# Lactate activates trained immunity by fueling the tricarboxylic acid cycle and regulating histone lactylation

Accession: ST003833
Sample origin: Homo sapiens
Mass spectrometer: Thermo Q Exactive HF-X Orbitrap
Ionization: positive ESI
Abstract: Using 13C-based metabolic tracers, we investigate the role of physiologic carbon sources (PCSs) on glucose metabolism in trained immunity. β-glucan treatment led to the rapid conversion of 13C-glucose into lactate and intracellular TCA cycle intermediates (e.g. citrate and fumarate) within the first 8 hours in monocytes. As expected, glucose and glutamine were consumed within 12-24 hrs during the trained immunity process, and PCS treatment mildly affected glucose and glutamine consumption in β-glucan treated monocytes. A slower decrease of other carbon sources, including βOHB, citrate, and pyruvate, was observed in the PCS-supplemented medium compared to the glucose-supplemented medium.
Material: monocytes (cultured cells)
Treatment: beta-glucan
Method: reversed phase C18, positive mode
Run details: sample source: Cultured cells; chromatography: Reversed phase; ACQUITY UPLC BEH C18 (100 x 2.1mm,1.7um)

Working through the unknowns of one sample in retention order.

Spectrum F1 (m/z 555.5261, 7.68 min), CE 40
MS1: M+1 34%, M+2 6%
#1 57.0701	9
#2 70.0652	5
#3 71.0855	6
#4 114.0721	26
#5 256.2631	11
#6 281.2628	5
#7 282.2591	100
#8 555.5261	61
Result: Small ions: 71.0855 C5H11+, 57.0701 C4H9+.

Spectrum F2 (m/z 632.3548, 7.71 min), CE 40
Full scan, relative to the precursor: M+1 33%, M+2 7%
#1 60.0810	11 <C3H10N+>
#2 71.0731	5
#3 86.0964	40 <C5H12N+>
#4 98.9844	6 <H4O4P+>
#5 104.1069	60 <C5H14NO+>
#6 124.9998	27 <C2H6O4P+>
#7 184.0733	100
#8 208.9471	6 <C4H2O8P+>
#9 296.1018	5
#10 303.7455	8
#11 471.2644	4 <C28H40O4P+>
#12 479.1191	4
#13 534.9262	5
#14 582.3180	6 <C30H49NO8P+ (loss of CH6O2)>
#15 632.3573	8 <C31H55NO10P+ precursor>
Result: Tentative composition C31H55NO10P+.

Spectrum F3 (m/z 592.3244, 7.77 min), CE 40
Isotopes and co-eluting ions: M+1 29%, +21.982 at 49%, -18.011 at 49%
#1 60.0809	13 <C3H10N+>
#2 86.0965	38 <C5H12N+>
#3 104.1070	98 <C5H14NO+>
#4 125.0000	16 <C2H6O4P+>
#5 184.0733	100
#6 303.7543	9
#7 574.3129	7 <C28H49NO9P+ (loss of H2O)>
#8 592.3234	37 <C28H51NO10P+ precursor>
Result: [M+H]+ of C28H50NO10P; a weak lead is 2-(prostaglandin H2)-glycero-3-phosphocholine, CCCCCC(O)C=CC1C2CC(OO2)C1CC=CCCCC(=O)OC(CO)COP(=O)([O-])OCC[N+](C)(C)C or something close to it.
Structure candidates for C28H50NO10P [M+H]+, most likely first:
  2-(prostaglandin H2)-glycero-3-phosphocholine, CCCCCC(O)C=CC1C2CC(OO2)C1CC=CCCCC(=O)OC(CO)COP(=O)([O-])OCC[N+](C)(C)C: 0.16
  2-(prostaglandin E2)-glycero-3-phosphocholine, CCCCCC(O)C=CC1C(O)CC(=O)C1CC=CCCCC(=O)OC(CO)COP(=O)([O-])OCC[N+](C)(C)C: 0.12
  none of these: 0.72

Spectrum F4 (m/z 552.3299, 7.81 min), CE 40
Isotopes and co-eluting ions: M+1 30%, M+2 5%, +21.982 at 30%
#1 60.0809	12 <C3H10N+>
#2 71.0731	6
#3 86.0964	44 <C5H12N+>
#4 98.9841	5 <H4O4P+>
#5 104.1069	86 <C5H14NO+>
#6 124.9998	24 <C2H6O4P+>
#7 184.0733	100
#8 452.2395	7 <C20H39NO8P+>
#9 534.3176	8 <C26H49NO8P+ (loss of H2O)>
#10 552.3295	17 <C26H51NO9P+ precursor>
Result: Tentatively the lipid LPC 18:2;O2 (C26H50NO9P, [M+H]+).

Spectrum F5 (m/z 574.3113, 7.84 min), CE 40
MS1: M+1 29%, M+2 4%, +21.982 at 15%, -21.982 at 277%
#1 57.0181	6
#2 79.0543	8 <C6H7+>
#3 81.0623	7
#4 86.0964	33 <C5H12N+>
#5 93.0697	7 <C7H9+>
#6 104.1069	100 <C5H14NO+>
#7 105.0698	10 <C8H9+>
#8 124.9996	7
#9 146.9820	9 <C2H5NaO4P+>
#10 184.0733	28
#11 198.0529	7
#12 216.2601	7
#13 303.7422	13
#14 303.7616	13
#15 391.2446	17 <C21H36NaO5+>
#16 515.2370	71 <C23H41NaO9P+ (loss of C3H9N)>
#17 574.3098	28 <C26H50NNaO9P+ precursor>
Result: Tentatively the lipid LPC 18:2;O2 (C26H50NO9P, [M+Na]+).

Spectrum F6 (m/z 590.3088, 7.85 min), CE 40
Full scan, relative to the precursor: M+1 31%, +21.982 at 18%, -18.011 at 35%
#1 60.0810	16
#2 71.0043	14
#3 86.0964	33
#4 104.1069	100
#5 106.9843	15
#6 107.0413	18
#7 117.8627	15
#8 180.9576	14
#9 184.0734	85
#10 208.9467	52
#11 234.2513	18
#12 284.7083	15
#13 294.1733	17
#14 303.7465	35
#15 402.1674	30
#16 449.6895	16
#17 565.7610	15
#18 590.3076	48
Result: Small ions: 104.1069 C5H14NO+, 86.0964 C5H12N+, 60.0810 C3H10N+.

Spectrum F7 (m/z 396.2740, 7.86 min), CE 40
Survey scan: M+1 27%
#1 55.9254	22
#2 57.0338	26 <C3H5O+>
#3 67.0542	32 <C5H7+>
#4 77.9919	21
#5 79.0543	24 <C6H7+>
#6 81.0700	28 <C6H9+>
#7 89.1223	23
#8 91.0542	100 <C7H7+>
#9 93.0699	30 <C7H9+>
#10 105.0698	41 <C8H9+>
#11 117.0700	36 <C9H9+>
#12 120.1622	19
#13 129.0700	24 <C10H9+>
#14 131.0856	48 <C10H11+>
#15 147.0807	26 <C10H11O+>
#16 152.8237	22
#17 169.1015	44 <C13H13+>
#18 208.9405	34
#19 208.9499	30
#20 286.8043	22
#21 303.7554	47
Result: Tentative composition C22H38NO5+.

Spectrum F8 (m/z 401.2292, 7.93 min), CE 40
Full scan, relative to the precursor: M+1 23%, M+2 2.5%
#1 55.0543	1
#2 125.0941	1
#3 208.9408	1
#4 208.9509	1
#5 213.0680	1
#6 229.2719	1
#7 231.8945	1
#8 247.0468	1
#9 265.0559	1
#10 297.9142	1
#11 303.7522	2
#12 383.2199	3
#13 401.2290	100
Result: Tentative composition C22H34NaO5+.
